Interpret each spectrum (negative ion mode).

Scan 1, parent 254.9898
1. 92.9957=15 (C3F3-)
2. 96.9589=21
3. 104.9946=34 (C4F3-)
4. 142.9914=35 (C4F5-)
5. 148.0177=15
6. 153.0570=20
7. 165.0550=14
8. 170.9869=100
9. 187.1114=16
10. 190.9932=43 (C5HF6O- loss of CHFO2)
11. 217.0158=15
12. 225.0397=35
13. 237.0746=50
14. 254.9916=14
Best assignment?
Tentative composition C6H2F7O3-. (p = 0.86) The spectrum may be mixed. Retention 5.1 min. Energy setting: 40.

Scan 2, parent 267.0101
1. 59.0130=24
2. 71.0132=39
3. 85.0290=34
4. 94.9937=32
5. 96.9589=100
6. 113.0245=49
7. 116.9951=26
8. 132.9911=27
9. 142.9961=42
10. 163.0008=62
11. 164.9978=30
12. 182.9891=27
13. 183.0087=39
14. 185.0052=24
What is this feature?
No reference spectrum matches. Formula: undetermined. The spectrum may be mixed. Retention 5.1 min. Energy setting: 40.

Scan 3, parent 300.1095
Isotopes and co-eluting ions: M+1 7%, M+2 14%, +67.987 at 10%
1. 92.0501=12 (C6H6N-)
2. 96.9598=14
3. 123.0324=7
4. 136.0408=14
5. 138.0550=100 (C7H8NO2-)
6. 147.0448=4 (C9H7O2-)
7. 148.0406=11
8. 151.1956=4
9. 163.0643=4
10. 164.0723=10
11. 187.9433=4
12. 213.8946=54
13. 232.1199=4
14. 300.1123=38
Identity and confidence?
Ion C13H18NO7-, likely [M-H]- of C13H19NO7; structure open. This scan alone may not settle the call. (p = 0.92). Retention 5.1 min. Energy setting: 40.
Possible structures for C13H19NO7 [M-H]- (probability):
  CCC1=C(C)C(=O)N(C2OC(CO)C(O)C(O)C2O)C1=O 0.29
  other 0.71

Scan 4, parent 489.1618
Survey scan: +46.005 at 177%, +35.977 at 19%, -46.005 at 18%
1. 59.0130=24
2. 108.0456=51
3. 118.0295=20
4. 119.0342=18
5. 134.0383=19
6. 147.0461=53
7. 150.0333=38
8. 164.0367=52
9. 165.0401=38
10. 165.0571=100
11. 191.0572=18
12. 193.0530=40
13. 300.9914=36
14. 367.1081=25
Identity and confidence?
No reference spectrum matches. Formula: undetermined. Retention 5.1 min. Energy setting: 40.

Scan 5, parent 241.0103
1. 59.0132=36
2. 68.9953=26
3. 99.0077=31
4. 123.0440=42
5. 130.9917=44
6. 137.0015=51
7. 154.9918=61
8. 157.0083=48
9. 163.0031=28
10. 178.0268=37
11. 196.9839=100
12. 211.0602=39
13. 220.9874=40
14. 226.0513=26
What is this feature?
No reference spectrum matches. Formula: undetermined. The spectrum may be mixed. Retention 5.2 min. Energy setting: 40.

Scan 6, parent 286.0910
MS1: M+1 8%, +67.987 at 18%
1. 60.0525=4
2. 71.0133=9 (C3H3O2-)
3. 71.0454=4
4. 71.0493=7 (C4H7O-)
5. 79.0539=4 (C6H7-)
6. 88.0392=76 (C3H6NO2-)
7. 93.0198=4
8. 96.8827=4
9. 138.0174=7
10. 146.0814=34 (C6H12NO3-)
11. 183.9139=8
12. 218.1030=100
13. 240.0869=6
14. 286.0921=24 (precursor)
What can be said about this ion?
The ion is C10H17NNaO7-. Likely class: Organooxygen compounds. Another ion of the same compound would help confirm this. (p = 0.98). Retention 5.2 min. Energy setting: 40.

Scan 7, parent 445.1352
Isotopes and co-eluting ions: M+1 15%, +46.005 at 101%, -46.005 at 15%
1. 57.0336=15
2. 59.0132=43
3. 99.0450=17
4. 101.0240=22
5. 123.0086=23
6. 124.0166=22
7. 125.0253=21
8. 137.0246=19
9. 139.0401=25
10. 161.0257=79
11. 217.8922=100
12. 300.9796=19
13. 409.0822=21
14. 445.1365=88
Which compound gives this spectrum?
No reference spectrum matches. Formula: undetermined. Retention 5.2 min. Energy setting: 40.

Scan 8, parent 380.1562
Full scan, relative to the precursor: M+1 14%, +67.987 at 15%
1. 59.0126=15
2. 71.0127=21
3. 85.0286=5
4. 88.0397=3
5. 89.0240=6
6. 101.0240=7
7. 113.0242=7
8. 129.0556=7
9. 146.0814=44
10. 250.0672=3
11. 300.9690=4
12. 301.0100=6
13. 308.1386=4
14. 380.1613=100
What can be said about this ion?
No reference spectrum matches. Formula: undetermined. Retention 5.2 min. Energy setting: 40.

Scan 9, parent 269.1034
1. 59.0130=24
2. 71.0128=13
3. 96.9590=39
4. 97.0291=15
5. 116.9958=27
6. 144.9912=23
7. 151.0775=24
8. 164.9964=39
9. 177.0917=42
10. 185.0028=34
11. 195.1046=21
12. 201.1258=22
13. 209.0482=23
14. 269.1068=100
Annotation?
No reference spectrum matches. Formula: undetermined. The spectrum may be mixed. Retention 5.2 min. Energy setting: 40.

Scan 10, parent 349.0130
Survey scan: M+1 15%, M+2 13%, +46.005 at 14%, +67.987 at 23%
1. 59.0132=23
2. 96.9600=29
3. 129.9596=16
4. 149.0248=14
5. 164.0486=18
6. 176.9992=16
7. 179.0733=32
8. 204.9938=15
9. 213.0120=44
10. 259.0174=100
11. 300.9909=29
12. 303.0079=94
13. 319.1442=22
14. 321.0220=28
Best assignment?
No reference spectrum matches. Formula: undetermined. Retention 5.2 min. Energy setting: 40.

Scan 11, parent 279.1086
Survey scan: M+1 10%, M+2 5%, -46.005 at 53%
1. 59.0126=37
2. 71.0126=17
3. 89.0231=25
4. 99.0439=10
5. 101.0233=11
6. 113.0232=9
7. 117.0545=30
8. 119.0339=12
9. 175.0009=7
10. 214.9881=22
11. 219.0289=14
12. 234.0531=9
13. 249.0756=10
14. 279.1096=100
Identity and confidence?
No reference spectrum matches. Formula: undetermined. Mass differences fit C6H10O5 to 117.0545, C6H12O6 to 99.0439. Retention 5.2 min. Energy setting: 40.

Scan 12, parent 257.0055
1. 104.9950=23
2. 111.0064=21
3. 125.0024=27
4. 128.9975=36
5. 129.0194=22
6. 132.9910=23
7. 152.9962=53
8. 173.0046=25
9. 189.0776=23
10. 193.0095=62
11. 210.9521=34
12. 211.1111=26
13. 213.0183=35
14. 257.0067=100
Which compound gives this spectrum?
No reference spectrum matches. Formula: undetermined. The spectrum may be mixed. Retention 5.1 min. Energy setting: 40.

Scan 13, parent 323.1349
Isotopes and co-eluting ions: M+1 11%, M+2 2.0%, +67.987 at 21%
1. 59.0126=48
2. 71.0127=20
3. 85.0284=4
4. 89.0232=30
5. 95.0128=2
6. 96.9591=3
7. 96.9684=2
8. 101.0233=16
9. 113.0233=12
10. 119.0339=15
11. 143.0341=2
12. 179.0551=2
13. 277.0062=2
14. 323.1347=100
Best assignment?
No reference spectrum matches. Formula: undetermined. Retention 5.2 min. Energy setting: 40.

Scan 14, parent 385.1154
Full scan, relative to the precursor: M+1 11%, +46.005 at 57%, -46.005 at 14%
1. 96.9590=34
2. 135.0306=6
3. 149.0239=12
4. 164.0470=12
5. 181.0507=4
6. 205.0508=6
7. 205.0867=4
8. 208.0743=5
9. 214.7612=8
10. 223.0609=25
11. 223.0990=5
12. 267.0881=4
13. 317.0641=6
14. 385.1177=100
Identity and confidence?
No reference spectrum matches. Formula: undetermined. Mass differences fit C6H10O5 to 223.0609, C6H12O6 to 205.0508. Retention 5.2 min. Energy setting: 40.

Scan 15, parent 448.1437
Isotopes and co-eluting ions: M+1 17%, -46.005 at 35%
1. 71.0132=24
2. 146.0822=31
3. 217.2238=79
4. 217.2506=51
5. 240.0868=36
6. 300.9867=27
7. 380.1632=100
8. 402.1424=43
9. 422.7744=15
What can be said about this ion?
Tentative composition C16H27NNaO12-. Another ion of the same compound would help confirm this. Some main peaks are unassigned, so the spectrum may be mixed. Retention 5.1 min. Energy setting: 40.

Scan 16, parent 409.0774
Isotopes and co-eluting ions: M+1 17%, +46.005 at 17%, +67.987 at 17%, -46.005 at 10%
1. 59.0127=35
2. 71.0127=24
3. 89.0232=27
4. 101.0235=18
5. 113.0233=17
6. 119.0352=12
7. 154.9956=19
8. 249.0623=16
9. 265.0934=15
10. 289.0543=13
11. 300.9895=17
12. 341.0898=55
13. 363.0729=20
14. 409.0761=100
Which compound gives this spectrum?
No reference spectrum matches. Formula: undetermined. Retention 5.1 min. Energy setting: 40.

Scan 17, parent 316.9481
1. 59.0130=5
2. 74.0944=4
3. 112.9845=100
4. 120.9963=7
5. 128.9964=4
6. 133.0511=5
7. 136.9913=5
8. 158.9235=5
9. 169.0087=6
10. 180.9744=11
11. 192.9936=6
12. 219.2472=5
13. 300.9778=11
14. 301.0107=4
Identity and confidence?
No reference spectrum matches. Formula: undetermined. The spectrum may be mixed. Retention 5.1 min. Energy setting: 40.

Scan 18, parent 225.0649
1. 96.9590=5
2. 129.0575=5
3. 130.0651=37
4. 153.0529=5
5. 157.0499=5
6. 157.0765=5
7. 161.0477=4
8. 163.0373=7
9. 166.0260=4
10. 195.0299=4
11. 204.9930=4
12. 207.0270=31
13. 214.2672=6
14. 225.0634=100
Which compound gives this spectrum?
The ion is C11H10N2NaO2-. Another ion of the same compound would help confirm this. The spectrum may be mixed. Retention 5.2 min. Energy setting: 40.

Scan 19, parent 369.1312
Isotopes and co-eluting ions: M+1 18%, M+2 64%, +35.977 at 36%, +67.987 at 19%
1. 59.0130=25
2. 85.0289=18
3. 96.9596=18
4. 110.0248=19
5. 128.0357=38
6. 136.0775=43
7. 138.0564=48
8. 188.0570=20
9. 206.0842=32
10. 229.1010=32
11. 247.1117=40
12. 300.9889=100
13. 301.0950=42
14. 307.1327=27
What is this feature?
The ion is C14H23O11-. The selected precursor is its M+2 isotope peak. Retention 5.1 min. Energy setting: 40.

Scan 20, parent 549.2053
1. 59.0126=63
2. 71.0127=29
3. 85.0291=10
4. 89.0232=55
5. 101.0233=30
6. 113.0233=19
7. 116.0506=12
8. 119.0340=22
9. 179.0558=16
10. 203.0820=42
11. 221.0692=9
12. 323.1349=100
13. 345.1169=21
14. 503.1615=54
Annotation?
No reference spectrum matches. Formula: undetermined. The spectrum may be mixed. Retention 5.2 min. Energy setting: 40.

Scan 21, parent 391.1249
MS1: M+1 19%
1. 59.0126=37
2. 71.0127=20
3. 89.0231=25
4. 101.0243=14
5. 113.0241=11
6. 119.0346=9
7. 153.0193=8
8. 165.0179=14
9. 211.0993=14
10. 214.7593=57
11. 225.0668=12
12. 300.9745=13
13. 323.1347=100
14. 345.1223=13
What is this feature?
The ion is C16H23O11-. Retention 5.2 min. Energy setting: 40.

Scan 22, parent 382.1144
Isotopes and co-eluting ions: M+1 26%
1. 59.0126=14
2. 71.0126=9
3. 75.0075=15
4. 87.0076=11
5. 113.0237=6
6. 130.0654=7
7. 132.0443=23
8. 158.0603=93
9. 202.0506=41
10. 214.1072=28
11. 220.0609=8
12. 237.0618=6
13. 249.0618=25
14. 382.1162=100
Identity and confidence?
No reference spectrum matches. Formula: undetermined. Mass differences fit C6H12O6 to 202.0506. Retention 5.2 min. Energy setting: 40.

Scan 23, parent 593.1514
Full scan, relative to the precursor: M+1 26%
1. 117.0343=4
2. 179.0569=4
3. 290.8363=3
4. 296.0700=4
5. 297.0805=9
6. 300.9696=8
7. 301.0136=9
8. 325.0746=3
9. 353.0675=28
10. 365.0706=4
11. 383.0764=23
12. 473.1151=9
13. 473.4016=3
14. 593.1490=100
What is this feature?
The ion is C27H29O15-. Retention 5.2 min. Energy setting: 40.

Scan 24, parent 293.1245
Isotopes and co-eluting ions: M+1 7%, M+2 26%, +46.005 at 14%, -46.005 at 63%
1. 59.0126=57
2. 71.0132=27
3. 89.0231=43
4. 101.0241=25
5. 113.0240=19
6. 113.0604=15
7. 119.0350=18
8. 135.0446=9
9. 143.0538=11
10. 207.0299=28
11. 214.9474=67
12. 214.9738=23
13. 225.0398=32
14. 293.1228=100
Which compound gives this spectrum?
Tentative composition C12H21O8-. Retention 5.1 min. Energy setting: 40.

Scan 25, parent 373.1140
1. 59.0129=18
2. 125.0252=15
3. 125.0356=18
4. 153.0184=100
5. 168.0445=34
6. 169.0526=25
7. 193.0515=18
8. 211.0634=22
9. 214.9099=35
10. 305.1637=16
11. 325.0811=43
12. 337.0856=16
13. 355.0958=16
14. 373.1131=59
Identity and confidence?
Tentative composition C16H21O10-. The spectrum may be mixed. Retention 5.1 min. Energy setting: 40.

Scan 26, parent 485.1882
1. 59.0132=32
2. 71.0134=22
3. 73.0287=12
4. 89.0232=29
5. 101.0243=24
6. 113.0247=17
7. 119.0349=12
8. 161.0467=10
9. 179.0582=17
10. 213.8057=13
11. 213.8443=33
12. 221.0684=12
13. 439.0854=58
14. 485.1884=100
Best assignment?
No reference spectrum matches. Formula: undetermined. The spectrum may be mixed. Retention 5.2 min. Energy setting: 40.

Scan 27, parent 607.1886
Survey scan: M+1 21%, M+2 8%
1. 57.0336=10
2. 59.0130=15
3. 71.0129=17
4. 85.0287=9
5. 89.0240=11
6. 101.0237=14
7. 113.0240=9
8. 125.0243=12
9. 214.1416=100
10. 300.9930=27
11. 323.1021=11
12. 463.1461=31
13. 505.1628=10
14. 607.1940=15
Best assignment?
The ion is C25H35O17-. Another ion of the same compound would help confirm this. Some main peaks are unassigned, so the spectrum may be mixed. Retention 5.2 min. Energy setting: 40.

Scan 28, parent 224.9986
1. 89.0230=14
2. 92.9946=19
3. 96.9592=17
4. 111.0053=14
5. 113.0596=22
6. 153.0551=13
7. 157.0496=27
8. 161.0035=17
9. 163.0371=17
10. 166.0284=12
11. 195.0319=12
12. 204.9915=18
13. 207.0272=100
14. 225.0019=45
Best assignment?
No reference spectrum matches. Formula: undetermined. The spectrum may be mixed. Retention 5.2 min. Energy setting: 40.

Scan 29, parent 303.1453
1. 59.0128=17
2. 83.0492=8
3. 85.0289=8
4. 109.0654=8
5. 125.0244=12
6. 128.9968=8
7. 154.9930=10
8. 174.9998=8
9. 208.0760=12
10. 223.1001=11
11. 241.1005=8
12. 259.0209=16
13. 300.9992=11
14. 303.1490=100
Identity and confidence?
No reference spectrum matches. Formula: undetermined. The spectrum may be mixed. Retention 5.2 min. Energy setting: 40.

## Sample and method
Organism or sample type: Triticum aestivum
Acquired on: Thermo Q Exactive HF-X Orbitrap
Strain: Zhengmai 7698
Material: grain
Extract: 80% methanol
Method: negative polarity, C18
Sample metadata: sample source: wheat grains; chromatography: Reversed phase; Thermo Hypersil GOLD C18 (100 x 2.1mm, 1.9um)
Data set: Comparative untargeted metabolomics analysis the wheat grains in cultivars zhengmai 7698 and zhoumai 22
